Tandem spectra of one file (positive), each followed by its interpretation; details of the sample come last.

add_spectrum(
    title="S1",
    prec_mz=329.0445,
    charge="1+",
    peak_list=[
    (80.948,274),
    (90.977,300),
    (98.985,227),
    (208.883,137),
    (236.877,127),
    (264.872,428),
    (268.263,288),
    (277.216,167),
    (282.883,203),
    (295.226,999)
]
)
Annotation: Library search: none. No formula scored well. Eluted at 4.9 min.

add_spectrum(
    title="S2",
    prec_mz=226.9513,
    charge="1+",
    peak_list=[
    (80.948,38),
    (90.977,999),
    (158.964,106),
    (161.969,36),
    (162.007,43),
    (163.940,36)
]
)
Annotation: Reads as salt cluster ion (C3HO4F3Na3+). Eluted at 3.1 min.

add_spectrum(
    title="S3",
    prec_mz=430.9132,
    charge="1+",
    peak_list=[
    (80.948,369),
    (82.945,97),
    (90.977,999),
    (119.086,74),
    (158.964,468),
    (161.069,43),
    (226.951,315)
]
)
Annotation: Reads as salt cluster ion (C6H6O12Na7+). Eluted at 5.2 min.

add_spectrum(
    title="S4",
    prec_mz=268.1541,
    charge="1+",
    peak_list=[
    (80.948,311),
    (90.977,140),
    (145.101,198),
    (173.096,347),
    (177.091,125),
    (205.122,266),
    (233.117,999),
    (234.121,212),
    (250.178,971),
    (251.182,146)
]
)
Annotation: C14H22NO4+; most likely C14H18O4 as [M+NH4]+. No structure assigned. This scan alone may not settle the call. Eluted at 4.1 min.
Peak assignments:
  m/z 145.101 C11H13+
  m/z 173.096 C12H13O+ (C2H9NO3 lost)
  m/z 177.091 C11H13O2+ (C3H9NO2 lost)
  m/z 205.122 C13H17O2+ (CH5NO2 lost)
  m/z 233.117 C14H17O3+ (H2O + NH3 lost)

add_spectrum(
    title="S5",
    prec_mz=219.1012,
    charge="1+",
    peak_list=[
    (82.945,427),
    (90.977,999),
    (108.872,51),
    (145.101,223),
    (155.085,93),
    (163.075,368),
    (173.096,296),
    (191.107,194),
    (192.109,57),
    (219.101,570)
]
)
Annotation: Composition C13H15O3+; not identified further. Eluted at 3.5 min.

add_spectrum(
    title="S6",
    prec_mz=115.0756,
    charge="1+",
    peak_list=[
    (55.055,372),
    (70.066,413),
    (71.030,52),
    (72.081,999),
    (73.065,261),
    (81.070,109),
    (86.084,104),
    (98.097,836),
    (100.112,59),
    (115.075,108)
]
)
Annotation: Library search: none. No formula scored well. Mass differences fit C2H2O to 73.065, C2H4O2 to 55.055. Eluted at 3.2 min.

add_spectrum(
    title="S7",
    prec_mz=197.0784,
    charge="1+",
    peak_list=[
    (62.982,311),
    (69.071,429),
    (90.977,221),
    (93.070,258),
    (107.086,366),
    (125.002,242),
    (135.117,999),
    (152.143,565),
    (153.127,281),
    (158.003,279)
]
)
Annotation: Best ion formula, uncertain: C8H14NaO4+. Some main peaks are unassigned, so the spectrum may be mixed. Eluted at 3.2 min.

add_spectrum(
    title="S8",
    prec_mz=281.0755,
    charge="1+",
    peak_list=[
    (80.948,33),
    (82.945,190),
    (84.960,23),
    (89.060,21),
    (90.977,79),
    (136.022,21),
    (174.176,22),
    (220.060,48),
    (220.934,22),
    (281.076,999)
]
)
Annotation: Reads as inorganic or metal-containing ion. This scan alone may not settle the call. Eluted at 3.5 min.

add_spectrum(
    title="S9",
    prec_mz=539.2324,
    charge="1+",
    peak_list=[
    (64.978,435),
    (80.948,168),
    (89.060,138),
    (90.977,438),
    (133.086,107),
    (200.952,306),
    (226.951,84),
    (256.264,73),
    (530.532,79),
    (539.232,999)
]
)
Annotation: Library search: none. No formula scored well. Small ions: 133.086 C6H13O3+, 89.060 C4H9O2+. Commonly read as 133.086 (polyethylene glycol unit), 89.060 (polyethylene glycol unit), though other structures fit. Eluted at 6.7 min.

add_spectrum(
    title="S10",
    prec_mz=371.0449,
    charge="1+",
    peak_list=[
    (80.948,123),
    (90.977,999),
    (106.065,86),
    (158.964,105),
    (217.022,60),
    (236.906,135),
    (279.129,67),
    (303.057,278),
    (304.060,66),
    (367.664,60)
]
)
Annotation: Reads as inorganic or metal-containing ion. Eluted at 3.5 min.

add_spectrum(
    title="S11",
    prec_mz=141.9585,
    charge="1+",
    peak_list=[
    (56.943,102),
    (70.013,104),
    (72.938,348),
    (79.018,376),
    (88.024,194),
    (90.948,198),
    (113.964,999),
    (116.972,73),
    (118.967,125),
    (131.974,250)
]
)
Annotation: Reads as inorganic or metal-containing ion. Eluted at 8.4 min.

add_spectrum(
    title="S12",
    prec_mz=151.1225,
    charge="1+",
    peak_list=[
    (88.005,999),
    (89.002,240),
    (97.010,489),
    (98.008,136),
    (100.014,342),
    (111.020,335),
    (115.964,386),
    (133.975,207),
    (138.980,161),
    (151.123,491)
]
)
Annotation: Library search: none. No formula scored well. Eluted at 8.3 min.

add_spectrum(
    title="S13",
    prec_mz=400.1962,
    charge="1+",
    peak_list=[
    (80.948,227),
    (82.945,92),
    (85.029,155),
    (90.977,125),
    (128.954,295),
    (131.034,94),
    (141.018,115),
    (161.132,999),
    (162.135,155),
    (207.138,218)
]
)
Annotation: [M+NH4]+ of C19H26O8; a weak lead is CC(C)Cc1ccc(C(C)C(=O)OC2OC(C(=O)O)C(O)C(O)C2O)cc1 or something close to it. This scan alone may not settle the call. Eluted at 4.0 min.
Candidates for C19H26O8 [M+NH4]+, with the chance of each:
  CC(C)Cc1ccc(C(C)C(=O)OC2OC(C(=O)O)C(O)C(O)C2O)cc1, p=53%
  not listed, p=47%
Peak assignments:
  m/z 85.029 C4H5O2+
  m/z 131.034 C5H7O4+
  m/z 141.018 C6H5O4+
  m/z 161.132 C12H17+
  m/z 207.138 C13H19O2+

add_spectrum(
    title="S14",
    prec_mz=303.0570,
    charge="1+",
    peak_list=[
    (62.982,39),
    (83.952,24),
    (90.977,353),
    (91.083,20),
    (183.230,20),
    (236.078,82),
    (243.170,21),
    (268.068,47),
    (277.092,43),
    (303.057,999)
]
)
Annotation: Reads as inorganic or metal-containing ion. Eluted at 3.5 min.

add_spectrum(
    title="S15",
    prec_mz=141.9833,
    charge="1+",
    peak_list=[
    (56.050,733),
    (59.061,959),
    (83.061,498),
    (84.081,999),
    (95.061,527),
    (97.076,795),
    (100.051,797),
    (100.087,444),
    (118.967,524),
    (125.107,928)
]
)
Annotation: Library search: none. No formula scored well. Eluted at 7.7 min.

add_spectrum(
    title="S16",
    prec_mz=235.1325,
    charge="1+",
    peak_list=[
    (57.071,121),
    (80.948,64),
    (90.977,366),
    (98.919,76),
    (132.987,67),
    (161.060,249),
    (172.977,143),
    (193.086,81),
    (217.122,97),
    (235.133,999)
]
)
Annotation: Composition C14H19O3+; not identified further. This scan alone may not settle the call. Eluted at 4.7 min.

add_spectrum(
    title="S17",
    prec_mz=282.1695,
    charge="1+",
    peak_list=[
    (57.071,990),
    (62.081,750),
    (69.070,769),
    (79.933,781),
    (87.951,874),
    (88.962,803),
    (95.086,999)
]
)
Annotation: Best ion formula, uncertain: C15H24NO4+. Eluted at 3.5 min.

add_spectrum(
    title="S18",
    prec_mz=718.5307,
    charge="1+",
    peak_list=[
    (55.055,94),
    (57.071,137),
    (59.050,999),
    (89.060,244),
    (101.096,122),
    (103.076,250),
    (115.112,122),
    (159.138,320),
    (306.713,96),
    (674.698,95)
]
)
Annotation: C35H76NO13+; most likely C35H72O13 as [M+NH4]+. No structure assigned. This scan alone may not settle the call. Eluted at 5.0 min.
Peak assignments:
  m/z 55.055 C4H7+
  m/z 57.071 C4H9+
  m/z 59.050 C3H7O+
  m/z 89.060 C4H9O2+
  m/z 101.096 C6H13O+
  m/z 103.076 C5H11O2+
  m/z 115.112 C7H15O+
  m/z 159.138 C9H19O2+

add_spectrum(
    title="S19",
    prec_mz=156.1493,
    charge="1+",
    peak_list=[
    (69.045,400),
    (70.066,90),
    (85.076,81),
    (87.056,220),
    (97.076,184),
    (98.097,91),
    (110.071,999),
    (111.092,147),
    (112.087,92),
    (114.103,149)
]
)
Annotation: C8H18N3+; most likely C8H17N3 as [M+H]+. No structure assigned. Some main peaks are unassigned, so the spectrum may be mixed. Eluted at 7.9 min.

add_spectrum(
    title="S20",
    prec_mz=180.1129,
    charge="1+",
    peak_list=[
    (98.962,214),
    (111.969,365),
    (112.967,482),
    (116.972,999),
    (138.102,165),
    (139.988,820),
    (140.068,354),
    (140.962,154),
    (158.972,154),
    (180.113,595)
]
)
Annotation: Best ion formula, uncertain: C9H14N3O+. This spectrum alone may not be enough to confirm it. Some main peaks are unassigned, so the spectrum may be mixed. Eluted at 8.3 min.

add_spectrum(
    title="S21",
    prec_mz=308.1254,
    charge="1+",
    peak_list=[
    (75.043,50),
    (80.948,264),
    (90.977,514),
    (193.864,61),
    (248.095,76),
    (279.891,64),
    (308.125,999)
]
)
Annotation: Composition C17H19NNaO3+; not identified further. Another ion of the same compound would help confirm this. Eluted at 4.6 min.

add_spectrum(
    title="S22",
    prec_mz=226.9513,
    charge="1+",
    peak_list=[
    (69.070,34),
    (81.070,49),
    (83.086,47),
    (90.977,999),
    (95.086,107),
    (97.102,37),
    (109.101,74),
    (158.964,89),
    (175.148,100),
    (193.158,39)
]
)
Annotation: Reads as salt cluster ion (C3H3O6Na4+). Eluted at 4.7 min.

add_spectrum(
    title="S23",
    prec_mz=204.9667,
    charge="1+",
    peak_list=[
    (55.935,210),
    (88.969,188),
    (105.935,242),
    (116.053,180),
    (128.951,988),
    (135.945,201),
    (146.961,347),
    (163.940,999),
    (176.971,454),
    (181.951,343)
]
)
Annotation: Reads as inorganic or metal-containing ion. Eluted at 9.1 min.

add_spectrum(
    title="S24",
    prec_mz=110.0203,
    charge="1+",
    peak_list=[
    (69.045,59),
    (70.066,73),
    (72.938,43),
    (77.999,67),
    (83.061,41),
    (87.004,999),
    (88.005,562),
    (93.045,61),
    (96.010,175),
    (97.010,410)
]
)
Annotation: Reads as magnesium adduct ion (MgC2H4N3O+). This scan alone may not settle the call. Eluted at 6.9 min.

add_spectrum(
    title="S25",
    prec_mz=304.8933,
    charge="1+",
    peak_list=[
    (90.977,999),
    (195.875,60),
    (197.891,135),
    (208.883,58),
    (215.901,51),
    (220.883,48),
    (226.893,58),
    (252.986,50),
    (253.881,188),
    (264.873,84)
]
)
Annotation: Reads as inorganic or metal-containing ion. Eluted at 9.9 min.

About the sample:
Sample origin: Homo sapiens
MS platform: Q Exactive
This injection: material: blood plasma
Data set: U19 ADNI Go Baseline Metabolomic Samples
Tags: plasma
